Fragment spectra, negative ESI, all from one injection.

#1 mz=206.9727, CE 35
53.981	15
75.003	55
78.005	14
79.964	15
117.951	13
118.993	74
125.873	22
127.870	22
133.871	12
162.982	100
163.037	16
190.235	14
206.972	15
Likely inorganic or metal-containing ion. This scan alone may not settle the call. RT = 4.9 min

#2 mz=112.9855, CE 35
68.995	100	CF3- (loss of CO2)
[M-H]- of C2HF3O2, probably Trifluoroacetic acid, O=C(O)C(F)(F)F. RT = 5.0 min.
Ranked candidates for C2HF3O2 [M-H]-: Trifluoroacetic acid, O=C(O)C(F)(F)F: 77%; none of these: 23%

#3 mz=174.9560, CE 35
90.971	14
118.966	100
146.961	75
Reads as calcium adduct ion (CaC3H3O6-). RT = 4.9 min

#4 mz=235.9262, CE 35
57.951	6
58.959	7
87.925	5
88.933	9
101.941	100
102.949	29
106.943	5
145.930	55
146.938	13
Likely inorganic or metal-containing ion. RT = 5.0 min

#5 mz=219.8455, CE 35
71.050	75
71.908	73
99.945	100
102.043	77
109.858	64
Likely inorganic or metal-containing ion. The spectrum may be mixed. RT = 4.9 min

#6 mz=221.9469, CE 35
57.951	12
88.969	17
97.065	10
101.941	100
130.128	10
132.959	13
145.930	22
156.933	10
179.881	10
Likely inorganic or metal-containing ion. RT = 5.0 min

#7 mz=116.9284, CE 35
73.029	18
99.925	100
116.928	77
Likely inorganic or metal-containing ion. This scan alone may not settle the call. RT = 4.9 min

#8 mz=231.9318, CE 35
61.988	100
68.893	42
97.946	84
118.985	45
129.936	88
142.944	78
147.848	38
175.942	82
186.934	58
Likely inorganic or metal-containing ion. RT = 5.0 min

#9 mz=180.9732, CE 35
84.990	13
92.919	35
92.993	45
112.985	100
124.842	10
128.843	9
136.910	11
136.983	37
Likely inorganic or metal-containing ion. RT = 4.9 min

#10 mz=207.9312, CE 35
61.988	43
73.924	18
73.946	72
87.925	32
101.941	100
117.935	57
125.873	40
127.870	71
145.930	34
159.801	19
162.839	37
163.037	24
Likely inorganic or metal-containing ion. RT = 5.0 min

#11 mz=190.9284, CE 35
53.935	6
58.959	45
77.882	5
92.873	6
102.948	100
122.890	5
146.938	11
Likely inorganic or metal-containing ion. RT = 4.9 min

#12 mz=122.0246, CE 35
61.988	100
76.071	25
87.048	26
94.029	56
Composition C6H4NO2-; not identified further. This scan alone may not settle the call. Much of the strong signal is not assigned to this ion. RT = 5.0 min

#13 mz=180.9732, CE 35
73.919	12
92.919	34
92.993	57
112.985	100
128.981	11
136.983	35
Likely inorganic or metal-containing ion. RT = 5.0 min

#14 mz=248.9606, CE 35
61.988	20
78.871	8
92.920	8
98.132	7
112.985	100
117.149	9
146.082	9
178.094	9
Likely inorganic or metal-containing ion. This scan alone may not settle the call. RT = 4.9 min

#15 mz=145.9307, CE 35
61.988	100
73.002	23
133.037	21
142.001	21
Likely inorganic or metal-containing ion. This scan alone may not settle the call. RT = 5.0 min

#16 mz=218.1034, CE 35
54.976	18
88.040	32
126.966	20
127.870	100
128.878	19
Composition C9H16NO5-; not identified further. Much of the strong signal is not assigned to this ion. The spectrum may be mixed. RT = 5.0 min

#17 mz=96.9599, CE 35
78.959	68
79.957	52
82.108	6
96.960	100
Likely inorganic or metal-containing ion. This scan alone may not settle the call. The spectrum may be mixed. RT = 4.9 min

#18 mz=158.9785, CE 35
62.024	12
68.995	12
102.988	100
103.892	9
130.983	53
Reads as magnesium adduct ion (MgC3H3O6-). This scan alone may not settle the call. RT = 5.0 min

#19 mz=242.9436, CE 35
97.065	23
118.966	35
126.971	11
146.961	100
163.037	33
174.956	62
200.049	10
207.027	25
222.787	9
Likely inorganic or metal-containing ion. RT = 4.9 min

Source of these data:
Sample origin: Vibrio cholerae
Acquired on: Thermo Fusion Orbitrap
Study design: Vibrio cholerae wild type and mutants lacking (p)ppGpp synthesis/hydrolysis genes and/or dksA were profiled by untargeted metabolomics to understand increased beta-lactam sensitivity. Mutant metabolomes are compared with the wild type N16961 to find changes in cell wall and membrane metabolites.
Sample metadata: material: bacterial cells; strain: N16961 background; method: rp neg; sample source: Bacterial origin; factor: mutanat
Data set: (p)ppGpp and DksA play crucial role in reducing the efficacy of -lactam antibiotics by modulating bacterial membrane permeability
